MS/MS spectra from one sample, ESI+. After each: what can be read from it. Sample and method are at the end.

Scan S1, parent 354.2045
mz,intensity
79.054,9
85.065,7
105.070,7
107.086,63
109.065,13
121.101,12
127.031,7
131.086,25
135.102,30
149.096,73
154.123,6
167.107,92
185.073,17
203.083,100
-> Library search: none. No confident formula. Fragments with one fitting formula: 167.107 C10H15O2+, 154.123 C9H16NO+, 135.102 C6H15O3+, 131.086 C10H11+, 109.065 C7H9O+, 107.086 C8H11+, 105.070 C8H9+, 85.065 C5H9O+, 79.054 C6H7+. RT = 547 s

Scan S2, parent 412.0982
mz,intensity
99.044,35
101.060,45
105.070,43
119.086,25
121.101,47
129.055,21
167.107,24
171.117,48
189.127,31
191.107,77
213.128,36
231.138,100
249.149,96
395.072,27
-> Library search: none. Tentative formulas, best first: C19H23ClNO5S+, score 0.33. Precursor loses NH3 to 395.072. Fragments with one fitting formula: 171.117 C13H15+, 167.107 C10H15O2+, 129.055 C6H9O3+, 119.086 C9H11+, 105.070 C8H9+, 101.060 C5H9O2+, 99.044 C5H7O2+. RT = 548 s

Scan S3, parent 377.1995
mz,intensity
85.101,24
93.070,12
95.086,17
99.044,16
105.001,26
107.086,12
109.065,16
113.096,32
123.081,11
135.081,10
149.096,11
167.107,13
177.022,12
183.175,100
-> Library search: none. Tentative formulas, best first: C18H33O6S+, score 0.41. Fragments with one fitting formula: 167.107 C10H15O2+, 113.096 C7H13O+, 109.065 C7H9O+, 107.086 C8H11+, 99.044 C5H7O2+, 95.086 C7H11+, 93.070 C7H9+, 85.101 C6H13+. RT = 549 s

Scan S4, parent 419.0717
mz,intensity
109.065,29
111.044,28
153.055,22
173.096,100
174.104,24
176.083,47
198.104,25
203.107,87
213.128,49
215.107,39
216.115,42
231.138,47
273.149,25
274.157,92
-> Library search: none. No confident formula. Fragments with one fitting formula: 153.055 C8H9O3+, 111.044 C6H7O2+, 109.065 C7H9O+. RT = 549 s

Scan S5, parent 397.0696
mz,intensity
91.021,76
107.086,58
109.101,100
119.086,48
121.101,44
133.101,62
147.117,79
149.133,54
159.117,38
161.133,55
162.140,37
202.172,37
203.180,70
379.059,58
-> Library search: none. Tentative formulas, best first: C16H22BrN4OS+, score 0.53. Top candidate: [M+H]+ of C16H21BrN4OS. Assuming C16H22BrN4OS+: fragments: 379.059 C16H20BrN4S+, 161.133 C12H17+, 159.117 C12H15+, 149.133 C11H17+, 147.117 C11H15+, 119.086 C9H11+, 109.101 C8H13+, 107.086 C8H11+, 91.021 C3H7OS+. Precursor loses H2O to 379.059. RT = 550 s

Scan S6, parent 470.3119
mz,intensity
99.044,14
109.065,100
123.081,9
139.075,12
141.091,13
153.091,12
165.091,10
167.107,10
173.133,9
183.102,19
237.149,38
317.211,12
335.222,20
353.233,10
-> Ion formula probably C25H44NO7+. RT = 552 s.
Assigned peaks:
  99.044 C5H7O2+
  109.065 C7H9O+
  139.075 C8H11O2+
  141.091 C8H13O2+
  153.091 C9H13O2+
  165.091 C10H13O2+
  167.107 C10H15O2+
  173.133 C13H17+
  183.102 C10H15O3+
  237.149 C14H21O3+
  335.222 C20H31O4+
  353.233 C20H33O5+

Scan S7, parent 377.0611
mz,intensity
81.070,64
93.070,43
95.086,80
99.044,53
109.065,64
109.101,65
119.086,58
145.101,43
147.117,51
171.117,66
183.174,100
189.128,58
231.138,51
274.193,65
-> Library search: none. No confident formula. Fragments with one fitting formula: 171.117 C13H15+, 147.117 C11H15+, 145.101 C11H13+, 119.086 C9H11+, 109.101 C8H13+, 109.065 C7H9O+, 99.044 C5H7O2+, 95.086 C7H11+, 93.070 C7H9+, 81.070 C6H9+. RT = 555 s

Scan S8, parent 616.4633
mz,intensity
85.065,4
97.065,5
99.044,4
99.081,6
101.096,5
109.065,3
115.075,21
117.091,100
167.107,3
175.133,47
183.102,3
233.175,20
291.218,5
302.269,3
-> Tentatively PPG (10), CC(O)COC(C)COC(C)COC(C)COC(C)COC(C)COC(C)COC(C)COC(C)COC(C)CO (C30H62O11, [M+NH4]+). RT = 557 s.
Assigned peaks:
  97.065 C6H9O+
  99.044 C5H7O2+
  99.081 C6H11O+
  101.096 C6H13O+
  115.075 C6H11O2+
  117.091 C6H13O2+
  175.133 C9H19O3+
  233.175 C12H25O4+
  291.218 C15H31O5+
Chance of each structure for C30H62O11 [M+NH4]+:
  PPG (10), CC(O)COC(C)COC(C)COC(C)COC(C)COC(C)COC(C)COC(C)COC(C)COC(C)CO 0.67
  CC(O)COC(C)COC(C)COC(C)COC(C)COCC(C)OCC(C)OCC(C)OCC(C)OCC(C)O 0.07
  none of these 0.26

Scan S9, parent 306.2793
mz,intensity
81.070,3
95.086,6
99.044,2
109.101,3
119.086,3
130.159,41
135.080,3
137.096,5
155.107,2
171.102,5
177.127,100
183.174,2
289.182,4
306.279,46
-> C20H36NO+; most likely C20H35NO as [M+H]+. No structure assigned. RT = 558 s.
Assigned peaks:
  95.086 C7H11+
  130.159 C8H20N+
  137.096 C9H13O+
  177.127 C12H17O+
  306.279 C20H36NO+ precursor
Chance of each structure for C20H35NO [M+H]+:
  2-tert-butyl-6-[(dibutylamino)methyl]-4-methylphenol, CCCCN(CCCC)Cc1cc(C)cc(C(C)(C)C)c1O 0.38
  none of these 0.62

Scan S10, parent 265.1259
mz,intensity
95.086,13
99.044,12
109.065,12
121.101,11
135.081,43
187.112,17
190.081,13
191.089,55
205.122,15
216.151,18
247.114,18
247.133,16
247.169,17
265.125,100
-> Ion formula probably C15H21O2S+. RT = 560 s.
Assigned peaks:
  95.086 C7H11+
  99.044 C5H7O2+
  109.065 C7H9O+
  187.112 C13H15O+
  190.081 C12H14S+•
  191.089 C12H15S+
  205.122 C13H17O2+
  216.151 C15H20O+•
  265.125 C15H21O2S+ precursor

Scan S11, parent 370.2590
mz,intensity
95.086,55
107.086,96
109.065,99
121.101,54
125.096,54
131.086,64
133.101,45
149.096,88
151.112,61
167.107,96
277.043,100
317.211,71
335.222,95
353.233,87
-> C20H36NO5+; most likely C20H32O5 as [M+NH4]+. No structure assigned. RT = 560 s.
Assigned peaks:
  95.086 C7H11+
  107.086 C8H11+
  109.065 C7H9O+
  125.096 C8H13O+
  131.086 C10H11+
  151.112 C10H15O+
  167.107 C10H15O2+
  317.211 C20H29O3+
  335.222 C20H31O4+
  353.233 C20H33O5+
Chance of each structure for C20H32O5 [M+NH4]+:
  Narbonolide, CCC1OC(=O)C(C)C(=O)C(C)C(O)C(C)CC(C)C(=O)C=CC1C 0.08
  Neorustmicin D, CCC1OC(=O)C(C)C(O)C(=O)CC(C)=CC(C)C(O)C(C)=CC1C 0.05
  none of these 0.87

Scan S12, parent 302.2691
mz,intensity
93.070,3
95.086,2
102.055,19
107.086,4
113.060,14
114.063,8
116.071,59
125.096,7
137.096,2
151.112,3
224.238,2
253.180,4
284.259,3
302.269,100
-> [M+H]+ of C17H35NO3; probably CCCCCCCCCCCCCNC(C(=O)O)C(C)O or a near isomer. RT = 561 s.
Assigned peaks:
  93.070 C7H9+
  102.055 C4H8NO2+
  107.086 C8H11+
  113.060 C6H9O2+
  116.071 C5H10NO2+
  125.096 C8H13O+
  151.112 C10H15O+
  284.259 C17H34NO2+
  302.269 C17H36NO3+ precursor

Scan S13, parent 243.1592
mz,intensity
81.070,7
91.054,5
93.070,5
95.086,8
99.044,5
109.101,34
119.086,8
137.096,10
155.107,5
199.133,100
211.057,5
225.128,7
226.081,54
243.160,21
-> Ion formula probably C13H23O4+. RT = 561 s.
Assigned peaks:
  81.070 C6H9+
  91.054 C7H7+
  93.070 C7H9+
  95.086 C7H11+
  99.044 C5H7O2+
  109.101 C8H13+
  119.086 C9H11+
  137.096 C9H13O+
  155.107 C9H15O2+
  199.133 C11H19O3+
  243.160 C13H23O4+ precursor

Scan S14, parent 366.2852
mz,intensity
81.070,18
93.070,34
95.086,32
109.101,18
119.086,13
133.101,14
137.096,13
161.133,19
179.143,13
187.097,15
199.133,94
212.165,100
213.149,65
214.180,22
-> Ion formula probably C18H40NO6+. This ion alone may not settle the call. RT = 562 s.
Assigned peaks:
  81.070 C6H9+
  93.070 C7H9+
  95.086 C7H11+
  109.101 C8H13+
  119.086 C9H11+
  137.096 C9H13O+
  161.133 C12H17+
  179.143 C12H19O+
  187.097 C9H15O4+
  199.133 C11H19O3+

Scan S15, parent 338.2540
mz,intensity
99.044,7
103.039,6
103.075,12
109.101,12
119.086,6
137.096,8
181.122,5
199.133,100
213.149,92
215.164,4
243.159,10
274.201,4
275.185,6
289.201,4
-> C16H36NO6+; most likely C16H32O6 as [M+NH4]+. No structure assigned. Much of the strong signal is not assigned to this ion. RT = 562 s

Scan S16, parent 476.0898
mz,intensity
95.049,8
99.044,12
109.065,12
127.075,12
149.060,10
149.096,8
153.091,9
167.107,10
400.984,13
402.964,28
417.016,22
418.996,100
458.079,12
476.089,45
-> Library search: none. No confident formula. Precursor loses H2O to 458.079, C3H9N to 417.016. Fragments with one fitting formula: 167.107 C10H15O2+, 153.091 C9H13O2+, 127.075 C7H11O2+, 109.065 C7H9O+, 99.044 C5H7O2+, 95.049 C6H7O+. RT = 563 s

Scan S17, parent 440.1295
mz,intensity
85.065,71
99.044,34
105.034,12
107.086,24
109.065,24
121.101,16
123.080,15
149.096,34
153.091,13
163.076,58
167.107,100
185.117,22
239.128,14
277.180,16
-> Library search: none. Tentative formulas, best first: C14H28NNaO11P+, score 0.25. Fragments with one fitting formula: 167.107 C10H15O2+, 153.091 C9H13O2+, 109.065 C7H9O+, 107.086 C8H11+, 99.044 C5H7O2+, 85.065 C5H9O+. RT = 564 s

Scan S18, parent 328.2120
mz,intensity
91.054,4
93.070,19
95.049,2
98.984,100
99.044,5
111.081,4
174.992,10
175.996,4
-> Ion formula probably C17H30NO5+. This ion alone may not settle the call. Much of the strong signal is not assigned to this ion. RT = 564 s

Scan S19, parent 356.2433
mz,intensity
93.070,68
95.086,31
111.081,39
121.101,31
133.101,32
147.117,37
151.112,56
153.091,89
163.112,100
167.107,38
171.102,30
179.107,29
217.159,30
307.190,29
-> C19H34NO5+; most likely C19H30O5 as [M+NH4]+. No structure assigned. RT = 564 s.
Assigned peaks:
  93.070 C7H9+
  95.086 C7H11+
  111.081 C7H11O+
  147.117 C11H15+
  151.112 C10H15O+
  153.091 C9H13O2+
  163.112 C11H15O+
  167.107 C10H15O2+
  171.102 C9H15O3+
  179.107 C11H15O2+
  307.190 C18H27O4+

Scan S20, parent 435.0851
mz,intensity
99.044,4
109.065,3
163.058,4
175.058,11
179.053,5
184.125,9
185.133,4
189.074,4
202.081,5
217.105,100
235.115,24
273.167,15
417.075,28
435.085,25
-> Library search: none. Tentative formulas, best first: C19H19N2O8S+, score 0.32. Precursor loses H2O to 417.075. RT = 565 s

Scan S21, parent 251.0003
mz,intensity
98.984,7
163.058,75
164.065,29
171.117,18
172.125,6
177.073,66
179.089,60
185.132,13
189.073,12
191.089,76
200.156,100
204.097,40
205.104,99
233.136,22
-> C6H14Cl2O4P+; most likely C6H13Cl2O4P as [M+H]+. No structure assigned. Much of the strong signal is not assigned to this ion. RT = 566 s

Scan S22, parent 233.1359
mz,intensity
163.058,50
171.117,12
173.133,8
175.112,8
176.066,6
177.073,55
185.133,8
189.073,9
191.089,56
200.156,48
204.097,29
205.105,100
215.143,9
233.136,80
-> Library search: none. Tentative formulas, best first: C15H21S+, score 0.80. Assuming C15H21S+: fragments: 205.105 C13H17S+, 191.089 C12H15S+, 189.073 C12H13S+, 185.133 C14H17+, 177.073 C11H13S+, 173.133 C13H17+, 171.117 C13H15+, 163.058 C10H11S+. Precursor loses C2H4 to 205.105, C3H6 to 191.089, C4H8 to 177.073. RT = 566 s

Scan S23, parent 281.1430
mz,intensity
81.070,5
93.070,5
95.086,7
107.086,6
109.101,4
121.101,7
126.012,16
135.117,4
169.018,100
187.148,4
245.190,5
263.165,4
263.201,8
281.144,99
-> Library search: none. No confident formula. Fragments with one fitting formula: 107.086 C8H11+, 95.086 C7H11+, 81.070 C6H9+. RT = 567 s

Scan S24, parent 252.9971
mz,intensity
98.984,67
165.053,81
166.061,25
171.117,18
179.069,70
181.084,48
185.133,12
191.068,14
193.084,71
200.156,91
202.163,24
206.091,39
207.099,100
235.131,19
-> Ion formula probably C6H14Cl2O4P+. What was isolated is the M+2 isotope of that ion. RT = 567 s

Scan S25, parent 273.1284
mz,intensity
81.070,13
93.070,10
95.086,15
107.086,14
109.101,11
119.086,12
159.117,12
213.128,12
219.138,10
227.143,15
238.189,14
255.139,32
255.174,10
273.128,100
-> Ion formula probably C15H22NaOS+. This ion alone may not settle the call. RT = 567 s.
Assigned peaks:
  81.070 C6H9+
  93.070 C7H9+
  95.086 C7H11+
  107.086 C8H11+
  109.101 C8H13+
  119.086 C9H11+
  159.117 C12H15+
  273.128 C15H22NaOS+ precursor

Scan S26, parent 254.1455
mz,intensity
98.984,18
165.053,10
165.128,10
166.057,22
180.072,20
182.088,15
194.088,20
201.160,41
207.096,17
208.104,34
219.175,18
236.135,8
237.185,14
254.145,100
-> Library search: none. No confident formula. Precursor loses H2O to 236.135, C2H6O to 208.104. RT = 568 s

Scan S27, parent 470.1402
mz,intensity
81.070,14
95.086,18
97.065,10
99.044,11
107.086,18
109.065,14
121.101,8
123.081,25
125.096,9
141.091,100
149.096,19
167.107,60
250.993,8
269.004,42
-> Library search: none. Tentative formulas, best first: C19H24N3O11+, score 0.17. Fragments with one fitting formula: 167.107 C10H15O2+, 141.091 C8H13O2+, 125.096 C8H13O+, 109.065 C7H9O+, 107.086 C8H11+, 99.044 C5H7O2+, 97.065 C6H9O+, 95.086 C7H11+, 81.070 C6H9+. RT = 569 s

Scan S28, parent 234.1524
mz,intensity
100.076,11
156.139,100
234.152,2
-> Ion formula probably C11H24NO2S+. RT = 570 s.
Assigned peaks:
  100.076 C5H10NO+
  156.139 C9H18NO+
  234.152 C11H24NO2S+ precursor

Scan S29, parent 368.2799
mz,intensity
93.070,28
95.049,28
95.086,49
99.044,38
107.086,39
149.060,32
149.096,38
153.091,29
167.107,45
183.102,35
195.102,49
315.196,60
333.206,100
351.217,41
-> Ion formula probably C21H38NO4+. RT = 570 s.
Assigned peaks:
  93.070 C7H9+
  95.049 C6H7O+
  95.086 C7H11+
  99.044 C5H7O2+
  107.086 C8H11+
  149.060 C9H9O2+
  153.091 C9H13O2+
  167.107 C10H15O2+
  183.102 C10H15O3+
  195.102 C11H15O3+

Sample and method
Source given for the study: environmental samples
MS platform: Q Exactive
Study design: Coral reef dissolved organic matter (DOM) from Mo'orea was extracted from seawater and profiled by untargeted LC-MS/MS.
Material: seawater DOM (PPL extract)
Setting: coral reef, Mo'orea
Method: Q Exactive LC-MS/MS, PPL extract
Dataset: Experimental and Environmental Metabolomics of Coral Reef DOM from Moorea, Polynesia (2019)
